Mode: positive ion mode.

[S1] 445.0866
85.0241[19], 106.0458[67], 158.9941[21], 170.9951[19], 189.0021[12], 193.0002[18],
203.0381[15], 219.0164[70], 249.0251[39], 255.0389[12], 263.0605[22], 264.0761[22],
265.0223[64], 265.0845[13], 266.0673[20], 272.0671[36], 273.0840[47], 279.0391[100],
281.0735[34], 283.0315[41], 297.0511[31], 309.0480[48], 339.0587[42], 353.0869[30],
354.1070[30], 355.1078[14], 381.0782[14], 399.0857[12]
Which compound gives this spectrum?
Reads as metal adduct ion. A better scan would help confirm this. (p = 0.83). Retention 14 s.

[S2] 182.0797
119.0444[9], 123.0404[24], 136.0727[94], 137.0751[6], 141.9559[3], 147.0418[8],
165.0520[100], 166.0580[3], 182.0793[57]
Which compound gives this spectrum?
Tentative composition C9H12NO3+. A better scan would help confirm this. Retention 21 s.

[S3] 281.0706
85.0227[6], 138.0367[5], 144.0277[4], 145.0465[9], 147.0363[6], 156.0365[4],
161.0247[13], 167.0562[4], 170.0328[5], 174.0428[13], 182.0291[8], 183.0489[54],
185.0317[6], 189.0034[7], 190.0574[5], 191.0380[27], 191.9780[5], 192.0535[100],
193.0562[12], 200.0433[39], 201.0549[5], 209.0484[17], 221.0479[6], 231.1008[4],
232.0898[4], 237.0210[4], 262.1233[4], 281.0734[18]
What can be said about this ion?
Likely calcium adduct ion: CaC12H17O5+. (p = 0.55). Retention 15 s.

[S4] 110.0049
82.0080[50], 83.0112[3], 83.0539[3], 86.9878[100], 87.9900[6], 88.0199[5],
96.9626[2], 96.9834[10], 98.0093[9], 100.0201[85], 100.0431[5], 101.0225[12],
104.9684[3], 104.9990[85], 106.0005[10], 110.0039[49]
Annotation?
Tentative composition C5H4NS+. Another ion of the same compound would help confirm this. Some main peaks are unassigned, so the spectrum may be mixed. Retention 12 s.

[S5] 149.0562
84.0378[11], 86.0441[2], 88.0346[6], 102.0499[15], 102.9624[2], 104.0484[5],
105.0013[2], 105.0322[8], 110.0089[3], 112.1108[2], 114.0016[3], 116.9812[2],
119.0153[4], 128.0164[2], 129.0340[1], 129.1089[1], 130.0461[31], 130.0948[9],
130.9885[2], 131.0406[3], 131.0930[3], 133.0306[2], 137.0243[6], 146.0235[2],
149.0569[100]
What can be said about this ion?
Tentative composition C7H10NaO2+. A better scan would help confirm this. Retention 17 s.

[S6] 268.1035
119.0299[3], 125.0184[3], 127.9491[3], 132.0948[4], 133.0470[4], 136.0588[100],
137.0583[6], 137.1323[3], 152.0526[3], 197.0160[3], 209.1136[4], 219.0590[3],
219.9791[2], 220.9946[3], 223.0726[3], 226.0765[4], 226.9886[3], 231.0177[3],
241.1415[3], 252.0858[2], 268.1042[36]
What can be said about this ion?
[M+H]+ of C10H13N5O4; a weak lead is Adenosine, Nc1ncnc2c1ncn2C1OC(CO)C(O)C1O or something close to it. Class: Purine nucleosides. A better scan would help confirm this. (p = 0.55). Retention 25 s.
Possible structures for C10H13N5O4 [M+H]+ (probability): Adenosine, Nc1ncnc2c1ncn2C1OC(CO)C(O)C1O (0.35) | 2-(6-aminopurin-9-yl)-2-(hydroxymethyl)oxolane-3,4-diol, Nc1ncnc2c1ncn2C1(CO)OCC(O)C1O (0.03) | 4-(6-aminopurin-9-yl)-2-(hydroxymethyl)oxolane-3,4-diol, Nc1ncnc2c1ncn2C1(O)COC(CO)C1O (0.03) | 2-(6-aminopurin-9-yl)-5-methoxyoxolane-3,4-diol, COC1OC(n2cnc3c(N)ncnc32)C(O)C1O (0.03) | other (0.56)
Annotated peaks: 268.1042 = C10H14N5O4+ precursor | 136.0588 = C4H10NO4+

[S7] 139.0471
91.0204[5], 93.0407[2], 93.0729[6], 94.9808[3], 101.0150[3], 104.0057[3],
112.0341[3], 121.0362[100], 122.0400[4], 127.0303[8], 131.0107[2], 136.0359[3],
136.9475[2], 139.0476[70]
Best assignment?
Composition C4H8N2NaO2+; not identified further. A better scan would help confirm this. (p = 0.92). Retention 20 s.
Possible structures for C4H8N2O2 [M+Na]+ (probability): CC(=O)NNC(C)=O (0.08) | 2-hydroxyiminobutanamide, CCC(=NO)C(N)=O (0.03) | other (0.89)
Annotated peaks: 139.0476 = C4H8N2NaO2+ precursor | 121.0362 = C4H6N2NaO+ (H2O lost)

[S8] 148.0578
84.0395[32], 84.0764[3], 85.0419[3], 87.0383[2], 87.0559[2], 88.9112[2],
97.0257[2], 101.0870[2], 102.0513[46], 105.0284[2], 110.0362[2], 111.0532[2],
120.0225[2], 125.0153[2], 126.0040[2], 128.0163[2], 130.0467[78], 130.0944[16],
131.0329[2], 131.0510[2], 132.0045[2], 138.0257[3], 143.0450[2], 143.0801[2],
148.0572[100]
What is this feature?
Composition C3H11NNaO4+; not identified further. Another ion of the same compound would help confirm this. Retention 16 s.

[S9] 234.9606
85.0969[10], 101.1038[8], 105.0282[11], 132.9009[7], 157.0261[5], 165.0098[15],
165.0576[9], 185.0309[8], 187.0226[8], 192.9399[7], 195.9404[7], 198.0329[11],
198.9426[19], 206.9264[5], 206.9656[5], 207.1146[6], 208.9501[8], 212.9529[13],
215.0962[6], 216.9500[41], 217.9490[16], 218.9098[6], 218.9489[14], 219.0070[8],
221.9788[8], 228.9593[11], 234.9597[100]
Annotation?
Tentative composition C7H8BrO4+. A better scan would help confirm this. Retention 12 s.

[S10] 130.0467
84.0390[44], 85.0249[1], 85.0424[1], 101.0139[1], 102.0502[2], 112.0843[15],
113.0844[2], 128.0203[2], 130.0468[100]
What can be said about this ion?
Composition C3H9NNaO3+; not identified further. A better scan would help confirm this. Retention 19 s.

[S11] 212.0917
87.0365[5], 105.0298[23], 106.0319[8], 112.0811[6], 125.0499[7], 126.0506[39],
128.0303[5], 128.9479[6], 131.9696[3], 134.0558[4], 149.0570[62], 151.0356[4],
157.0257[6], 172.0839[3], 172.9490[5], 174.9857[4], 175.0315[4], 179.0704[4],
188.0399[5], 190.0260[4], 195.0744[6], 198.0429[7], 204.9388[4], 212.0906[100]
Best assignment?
Likely formula C10H10O4 ([M+NH4]+, ion C10H14NO4+). Retention 30 s.

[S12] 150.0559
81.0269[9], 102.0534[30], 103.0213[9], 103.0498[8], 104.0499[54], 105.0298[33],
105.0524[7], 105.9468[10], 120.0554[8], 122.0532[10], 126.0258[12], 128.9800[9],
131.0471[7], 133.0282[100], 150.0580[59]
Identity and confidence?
Tentative composition C8H8NO2+. A better scan would help confirm this. (p = 0.71). Retention 20 s.
Annotated peaks: 133.0282 = C8H5O2+ (NH3 lost) | 104.0499 = C7H6N+ (CH2O2 lost)

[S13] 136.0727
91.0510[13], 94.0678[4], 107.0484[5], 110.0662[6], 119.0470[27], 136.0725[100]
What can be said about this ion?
Tentative composition C6H11NNaO+. (p = 0.69). Retention 21 s.
Possible structures for C6H11NO [M+Na]+ (probability): N-isopropylacrylamide, C=CC(=O)NC(C)C (0.49) | other (0.51)
Annotated peaks: 136.0725 = C6H11NNaO+ precursor | 119.0470 = C6H8NaO+ (NH3 lost)

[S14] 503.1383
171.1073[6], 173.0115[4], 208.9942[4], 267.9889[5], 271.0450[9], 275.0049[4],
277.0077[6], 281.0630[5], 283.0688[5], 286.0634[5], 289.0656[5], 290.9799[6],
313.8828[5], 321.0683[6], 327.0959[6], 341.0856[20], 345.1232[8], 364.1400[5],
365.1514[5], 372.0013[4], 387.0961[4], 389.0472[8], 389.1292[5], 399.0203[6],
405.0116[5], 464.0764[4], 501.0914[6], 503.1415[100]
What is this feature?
Losses from the precursor: C6H10O5 to 341.0856. No confident formula. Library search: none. Retention 32 s.

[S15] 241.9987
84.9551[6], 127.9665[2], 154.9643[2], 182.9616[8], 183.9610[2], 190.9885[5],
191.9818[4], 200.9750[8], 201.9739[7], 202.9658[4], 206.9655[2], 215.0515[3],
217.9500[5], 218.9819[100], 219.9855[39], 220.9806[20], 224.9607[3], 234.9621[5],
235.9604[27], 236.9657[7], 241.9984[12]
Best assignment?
Reads as inorganic or metal-containing ion. (p = 0.80). Retention 12 s.

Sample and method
Organism or sample type: Homo sapiens
Mass spectrometer: maXis
Material: skin
Clinical group: healthy
Dataset: DrugMetabolism
